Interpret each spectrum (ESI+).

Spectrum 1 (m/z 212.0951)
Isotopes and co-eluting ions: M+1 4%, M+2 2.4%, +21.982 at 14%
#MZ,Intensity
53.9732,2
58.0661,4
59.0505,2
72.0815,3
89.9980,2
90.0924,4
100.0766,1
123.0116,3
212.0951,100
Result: [M+H]+ of C7H17NO4S; best candidate, uncertain: C[N+](C)(CCO)CCCS(=O)(=O)[O-]. Class: Organic sulfonic acids and derivatives. Confidence 0.68. RT 16 s.
Structure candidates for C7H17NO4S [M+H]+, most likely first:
  C[N+](C)(CCO)CCCS(=O)(=O)[O-], p=68%
  something else, p=32%
Fragment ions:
  58.0661: C3H8N+
  72.0815: C4H10N+
  90.0924: C4H12NO+
  100.0766: C5H10NO+
  123.0116: C3H7O3S+ (loss of C4H11NO)
  212.0951: precursor

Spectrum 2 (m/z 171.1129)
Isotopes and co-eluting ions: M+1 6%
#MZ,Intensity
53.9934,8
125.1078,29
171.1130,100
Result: The ion is C8H15N2O2+. A better scan would help confirm this. Confidence 0.96. RT 134 s.
Fragment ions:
  125.1078: C7H13N2+ (loss of CH2O2)
  171.1130: precursor

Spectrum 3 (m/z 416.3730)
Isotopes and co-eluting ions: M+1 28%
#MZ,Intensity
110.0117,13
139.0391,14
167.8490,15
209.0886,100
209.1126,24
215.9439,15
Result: Ion formula probably C24H50NO4+. Much of the strong signal is not assigned to this ion. RT 145 s.

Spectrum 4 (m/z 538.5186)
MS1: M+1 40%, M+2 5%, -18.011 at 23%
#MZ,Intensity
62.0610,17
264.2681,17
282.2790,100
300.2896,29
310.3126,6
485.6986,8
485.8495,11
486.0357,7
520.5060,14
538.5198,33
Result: Ion formula probably C34H68NO3+. This spectrum alone may not be enough to confirm it. Confidence 0.63. RT 145 s.
Fragment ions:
  62.0610: C2H8NO+
  282.2790: C18H36NO+
  300.2896: C18H38NO2+
  310.3126: C20H40NO+
  538.5198: precursor

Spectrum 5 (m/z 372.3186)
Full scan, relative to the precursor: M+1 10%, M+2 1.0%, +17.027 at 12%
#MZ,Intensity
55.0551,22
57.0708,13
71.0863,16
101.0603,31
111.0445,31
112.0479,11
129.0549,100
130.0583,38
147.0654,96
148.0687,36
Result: [M+H]+ of C22H42O4, probably Di(2-ethylhexyl) adipate, CCCCC(CC)COC(=O)CCCCC(=O)OCC(CC)CCCC. Class: Fatty Acyls. What was isolated is the M+1 isotope of that ion. Confidence 0.83. RT 145 s.

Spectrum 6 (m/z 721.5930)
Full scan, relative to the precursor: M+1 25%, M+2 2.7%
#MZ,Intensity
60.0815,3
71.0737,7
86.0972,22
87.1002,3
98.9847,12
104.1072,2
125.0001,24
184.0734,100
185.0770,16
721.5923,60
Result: The ion is C40H83NO7P+. Class: Glycerophospholipids. What was isolated is the M+1 isotope of that ion. Confidence 0.98. RT 149 s.

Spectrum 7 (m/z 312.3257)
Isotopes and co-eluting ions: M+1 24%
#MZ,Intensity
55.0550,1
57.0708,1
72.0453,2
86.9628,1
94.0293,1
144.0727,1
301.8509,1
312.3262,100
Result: Ion formula probably C20H42NO+. Confidence 0.50. RT 153 s.
Fragment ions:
  55.0550: C4H7+
  57.0708: C4H9+
  72.0453: C3H6NO+
  312.3262: precursor

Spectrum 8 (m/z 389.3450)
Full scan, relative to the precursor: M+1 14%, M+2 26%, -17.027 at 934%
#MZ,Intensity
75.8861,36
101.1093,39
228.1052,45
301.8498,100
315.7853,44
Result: Ion formula probably C22H46NO4+. What was isolated is the M+1 isotope of that ion. RT 153 s.

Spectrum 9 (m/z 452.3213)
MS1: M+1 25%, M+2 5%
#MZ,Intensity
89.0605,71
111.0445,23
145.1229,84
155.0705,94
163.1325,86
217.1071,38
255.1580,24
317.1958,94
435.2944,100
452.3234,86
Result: The ion is C22H46NO8+. Confidence 0.98. RT 162 s.
Fragment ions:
  89.0605: C4H9O2+
  111.0445: C6H7O2+
  145.1229: C8H17O2+
  155.0705: C8H11O3+
  163.1325: C8H19O3+
  217.1071: C10H17O5+
  452.3234: precursor

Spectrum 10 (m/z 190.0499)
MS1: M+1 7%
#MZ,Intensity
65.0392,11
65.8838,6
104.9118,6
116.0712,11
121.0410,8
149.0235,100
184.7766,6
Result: The ion is C10H8NO3+. A better scan would help confirm this. Confidence 0.97. RT 165 s.
Fragment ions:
  65.0392: C5H5+
  149.0235: C8H5O3+ (loss of C2H3N)

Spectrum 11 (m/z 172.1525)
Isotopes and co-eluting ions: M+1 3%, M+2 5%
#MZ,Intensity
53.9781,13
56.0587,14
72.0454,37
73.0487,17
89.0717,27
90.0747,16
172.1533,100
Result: Ion C9H19N2O+, likely [M+H]+ of C9H18N2O; structure open. What was isolated is the M+1 isotope of that ion. Confidence 0.85. RT 182 s.

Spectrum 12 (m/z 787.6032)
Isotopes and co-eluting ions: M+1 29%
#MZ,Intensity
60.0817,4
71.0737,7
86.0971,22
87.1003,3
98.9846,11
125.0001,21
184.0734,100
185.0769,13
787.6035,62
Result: Ion formula probably C44H85NO8P+. Class: Glycerophospholipids. What was isolated is the M+1 isotope of that ion. Confidence 0.88. RT 183 s.

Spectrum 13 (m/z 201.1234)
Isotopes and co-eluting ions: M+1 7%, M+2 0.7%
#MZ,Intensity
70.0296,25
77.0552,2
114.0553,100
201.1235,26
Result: [M+H]+ of C9H16N2O3, probably dimorpholin-4-ylmethanone, O=C(N1CCOCC1)N1CCOCC1. Class: Oxazinanes. Confidence 0.72. RT 190 s.
Structure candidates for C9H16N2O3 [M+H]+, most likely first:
  dimorpholin-4-ylmethanone, O=C(N1CCOCC1)N1CCOCC1, p=72%
  something else, p=28%
Fragment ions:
  70.0296: C3H4NO+
  114.0553: C5H8NO2+ (piece *C(=O)N1CCOCC1)
  201.1235: precursor

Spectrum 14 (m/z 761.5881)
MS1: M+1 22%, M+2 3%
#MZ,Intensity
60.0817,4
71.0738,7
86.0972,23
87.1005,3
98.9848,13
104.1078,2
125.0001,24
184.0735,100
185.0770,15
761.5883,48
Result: The ion is C42H83NO8P+. What was isolated is the M+1 isotope of that ion. Confidence 0.97. RT 193 s.

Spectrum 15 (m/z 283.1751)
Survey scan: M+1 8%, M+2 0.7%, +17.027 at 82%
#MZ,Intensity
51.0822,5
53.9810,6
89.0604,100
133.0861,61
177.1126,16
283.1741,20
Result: [M+H]+ of C12H26O7; best candidate, uncertain: Hexaethylene glycol, OCCOCCOCCOCCOCCOCCO. Confidence 0.68. RT 194 s.
Structure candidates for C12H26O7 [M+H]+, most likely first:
  Hexaethylene glycol, OCCOCCOCCOCCOCCOCCO, p=68%
  something else, p=32%
Fragment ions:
  89.0604: C4H9O2+
  133.0861: C6H13O3+
  177.1126: C8H17O4+
  283.1741: precursor

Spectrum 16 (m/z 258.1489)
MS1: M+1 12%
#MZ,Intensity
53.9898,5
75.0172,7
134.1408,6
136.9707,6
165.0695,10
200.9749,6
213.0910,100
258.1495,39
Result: Ion formula probably C16H20NO2+. A better scan would help confirm this. Confidence 0.77. RT 204 s.
Fragment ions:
  165.0695: C13H9+ (loss of C3H11NO2)
  213.0910: C14H13O2+ (loss of C2H7N)
  258.1495: precursor

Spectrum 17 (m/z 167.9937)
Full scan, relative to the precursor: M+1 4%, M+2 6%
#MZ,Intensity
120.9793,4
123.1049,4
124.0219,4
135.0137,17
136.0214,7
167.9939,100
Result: [M+H]+ of C7H5NS2, probably 2-Mercaptobenzothiazole, Sc1nc2ccccc2s1. Class: Benzothiazoles. Confidence 0.86. RT 225 s.
Structure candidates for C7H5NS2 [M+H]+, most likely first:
  2-Mercaptobenzothiazole, Sc1nc2ccccc2s1, p=86%
  something else, p=14%
Fragment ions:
  124.0219: C6H6NS+ (loss of CS)
  135.0137: C7H5NS+•
  136.0214: C7H6NS+ (loss of S)
  167.9939: precursor

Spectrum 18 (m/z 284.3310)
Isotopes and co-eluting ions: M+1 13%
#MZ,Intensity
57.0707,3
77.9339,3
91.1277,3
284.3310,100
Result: Ion formula probably C19H42N+. RT 273 s.

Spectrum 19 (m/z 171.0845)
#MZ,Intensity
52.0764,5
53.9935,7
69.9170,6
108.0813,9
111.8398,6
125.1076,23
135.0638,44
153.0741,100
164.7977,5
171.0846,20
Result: The ion is C8H12NO3+. What was isolated is the M+1 isotope of that ion. The spectrum may be mixed. RT 310 s.

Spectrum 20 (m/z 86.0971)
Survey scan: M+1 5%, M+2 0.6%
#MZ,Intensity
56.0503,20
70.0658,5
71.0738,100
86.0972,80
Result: Ion formula probably C5H12N+. Confidence 0.84. RT 343 s.
Structure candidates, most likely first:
  n,n,n-trimethylethenaminium, C=C[N+](C)(C)C as [M]+, p=17%
  diethyl(methanidylidene)azanium, [CH-]=[N+](CC)CC as [M+H]+, p=7%
  N-ethenyl-N-methylethanamine, C=CN(C)CC as [M+H]+, p=3%
  something else, p=73%
Fragment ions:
  56.0503: C3H6N+ (loss of C2H6)
  70.0658: C4H8N+ (loss of CH4)
  86.0972: precursor

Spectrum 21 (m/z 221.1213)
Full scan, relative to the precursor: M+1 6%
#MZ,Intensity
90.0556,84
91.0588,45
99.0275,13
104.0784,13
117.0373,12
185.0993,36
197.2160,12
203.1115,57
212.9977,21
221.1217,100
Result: The ion is C9H18NO5+. What was isolated is the M+1 isotope of that ion. RT 359 s.

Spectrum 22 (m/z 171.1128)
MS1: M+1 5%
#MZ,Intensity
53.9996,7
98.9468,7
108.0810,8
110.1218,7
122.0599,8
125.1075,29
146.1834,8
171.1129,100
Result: Losses from the precursor: CH2O2 to 125.1075. Formula candidates: C8H15N2O2+, score 0.57. Assuming C8H15N2O2+: main product ions: 125.1075 C7H13N2+, 122.0599 C7H8NO+, 108.0810 C7H10N+. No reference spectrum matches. RT 395 s.

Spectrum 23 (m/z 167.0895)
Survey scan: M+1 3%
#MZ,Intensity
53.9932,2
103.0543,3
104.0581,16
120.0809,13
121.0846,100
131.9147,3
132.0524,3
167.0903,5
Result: The ion is C9H12NO2+. What was isolated is the M+1 isotope of that ion. RT 400 s.

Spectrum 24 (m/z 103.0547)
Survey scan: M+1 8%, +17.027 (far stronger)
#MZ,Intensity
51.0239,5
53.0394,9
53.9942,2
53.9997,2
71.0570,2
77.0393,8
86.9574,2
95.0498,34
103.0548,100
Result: The ion is C8H7+. RT 404 s.

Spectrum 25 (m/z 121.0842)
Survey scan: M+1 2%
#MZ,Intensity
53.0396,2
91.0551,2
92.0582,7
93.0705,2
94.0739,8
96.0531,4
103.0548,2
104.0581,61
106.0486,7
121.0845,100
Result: The ion is C8H10N+. What was isolated is the M+1 isotope of that ion. RT 405 s.

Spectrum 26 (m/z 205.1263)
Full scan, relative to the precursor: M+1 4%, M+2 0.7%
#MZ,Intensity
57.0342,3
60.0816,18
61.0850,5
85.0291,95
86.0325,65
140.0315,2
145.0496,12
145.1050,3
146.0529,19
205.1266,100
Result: The ion is C9H18NO4+. Class: Carboxylic acids and derivatives. What was isolated is the M+1 isotope of that ion. Confidence 0.98. RT 448 s.

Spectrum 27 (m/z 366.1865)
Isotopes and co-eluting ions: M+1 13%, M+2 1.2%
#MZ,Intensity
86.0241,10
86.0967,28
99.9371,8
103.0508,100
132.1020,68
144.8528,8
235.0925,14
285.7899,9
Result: Formula candidates: C14H28N3O8+, score 0.80. The first would be C14H27N3O8 as [M+H]+. Assuming C14H28N3O8+: fragments: 235.0925 C8H15N2O6+, 132.1020 C6H14NO2+, 103.0508 C3H7N2O2+, 86.0967 C5H12N+, 86.0241 C3H4NO2+. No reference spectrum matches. RT 471 s.

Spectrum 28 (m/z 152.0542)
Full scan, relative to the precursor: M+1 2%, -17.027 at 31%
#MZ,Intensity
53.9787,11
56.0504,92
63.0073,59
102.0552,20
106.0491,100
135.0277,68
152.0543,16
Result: Losses from the precursor: NH3 to 135.0277, CH2O2 to 106.0491. No formula scored well. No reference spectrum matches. RT 480 s.

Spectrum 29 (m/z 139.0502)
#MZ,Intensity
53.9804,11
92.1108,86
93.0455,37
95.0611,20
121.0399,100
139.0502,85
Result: Ion C6H7N2O2+, likely [M+H]+ of C6H6N2O2; structure open. Confidence 0.77. The spectrum may be mixed. RT 483 s.
Structure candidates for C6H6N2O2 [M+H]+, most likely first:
  Urocanic acid, O=C(O)C=Cc1cnc[nH]1, p=38%
  2-aminonicotinic acid, Nc1ncccc1C(=O)O, p=6%
  4-aminonicotinic acid, Nc1ccncc1C(=O)O, p=6%
  something else, p=50%
Fragment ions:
  93.0455: C5H5N2+ (loss of CH2O2)
  95.0611: C5H7N2+ (loss of CO2)
  121.0399: C6H5N2O+ (loss of H2O)
  139.0502: precursor

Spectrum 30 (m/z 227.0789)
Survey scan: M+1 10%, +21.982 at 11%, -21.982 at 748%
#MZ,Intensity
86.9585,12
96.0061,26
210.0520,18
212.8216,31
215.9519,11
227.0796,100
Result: Ion formula probably C11H12N2NaO2+. RT 483 s.

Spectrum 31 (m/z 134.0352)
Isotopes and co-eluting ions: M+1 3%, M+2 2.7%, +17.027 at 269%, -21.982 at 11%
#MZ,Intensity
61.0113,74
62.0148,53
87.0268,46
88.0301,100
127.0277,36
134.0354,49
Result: Ion C5H9O2S+, likely [M+H]+ of C5H8O2S; structure open. What was isolated is the M+1 isotope of that ion. Confidence 0.87. RT 485 s.

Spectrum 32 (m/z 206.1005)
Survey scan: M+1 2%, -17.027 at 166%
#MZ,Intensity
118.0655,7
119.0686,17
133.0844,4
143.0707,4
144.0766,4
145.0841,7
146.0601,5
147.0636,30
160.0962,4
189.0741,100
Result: The ion is C11H13N2O2+. What was isolated is the M+1 isotope of that ion. RT 486 s.

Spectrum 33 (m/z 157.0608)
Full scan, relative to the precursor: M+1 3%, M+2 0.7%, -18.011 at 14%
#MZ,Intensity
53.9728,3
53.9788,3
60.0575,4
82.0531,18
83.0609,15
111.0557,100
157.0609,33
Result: [M+H]+ of C6H8N2O3, probably O=C(O)C(O)Cc1c[nH]cn1. Confidence 0.80. RT 493 s.
Structure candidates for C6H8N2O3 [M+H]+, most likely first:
  O=C(O)C(O)Cc1c[nH]cn1, p=80%
  something else, p=20%
Fragment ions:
  83.0609: C4H7N2+ (piece *Cc1c[nH]cn1)
  111.0557: C5H7N2O+ (loss of CH2O2)
  157.0609: precursor

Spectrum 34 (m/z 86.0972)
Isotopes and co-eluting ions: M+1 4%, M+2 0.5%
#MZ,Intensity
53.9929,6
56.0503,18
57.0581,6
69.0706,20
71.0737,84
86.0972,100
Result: Ion formula probably C5H12N+. Confidence 0.84. RT 506 s.
Structure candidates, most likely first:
  n,n,n-trimethylethenaminium, C=C[N+](C)(C)C as [M]+, p=17%
  diethyl(methanidylidene)azanium, [CH-]=[N+](CC)CC as [M+H]+, p=7%
  N-ethenyl-N-methylethanamine, C=CN(C)CC as [M+H]+, p=3%
  something else, p=73%
Fragment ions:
  56.0503: C3H6N+ (loss of C2H6)
  69.0706: C5H9+ (loss of NH3)
  86.0972: precursor

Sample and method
Organism: Homo sapiens
Acquired on: Thermo Q Exactive HF hybrid Orbitrap
Treatment: DON (6-diazo-5-oxo-L-norleucine)
Material: cultured PDAC cells
Sample metadata: chromatography: HILIC; WatersTM CSH-C18 (2.1 x100 mm, 1.7 μm)
Data set: Targeting Pancreatic Cancer Metabolic Dependencies through Glutamine Antagonism (Lipidomics-human)
